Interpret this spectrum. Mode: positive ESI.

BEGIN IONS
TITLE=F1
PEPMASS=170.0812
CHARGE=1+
79.055 5 C6H7+ loss of C2H5NO3
83.049 34 C5H7O+ loss of C3H5NO2
89.039 5 C7H5+ loss of CH7NO3
92.050 20 C6H6N+ loss of C2H6O3
93.058 43 C6H7N+•
93.905 4
95.050 7 C6H7O+ loss of C2H5NO2
107.050 100 C7H7O+ loss of CH5NO2
129.918 4
135.044 67 C8H7O2+ loss of H2O + NH3
153.055 97 C8H9O3+ loss of NH3
163.142 4
END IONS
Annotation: [M+H]+ of C8H11NO3; best candidate, uncertain: 6-hydroxydopamine, NCCc1cc(O)c(O)cc1O. Retention 1.1 min.
Chance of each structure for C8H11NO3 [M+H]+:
6-hydroxydopamine, NCCc1cc(O)c(O)cc1O, p=50%
Norepinephrine, NCC(O)c1ccc(O)c(O)c1, p=3%
other, p=47%

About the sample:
Instrument: Thermo Fusion
Material: metabolite standards
Run type: standard
Study: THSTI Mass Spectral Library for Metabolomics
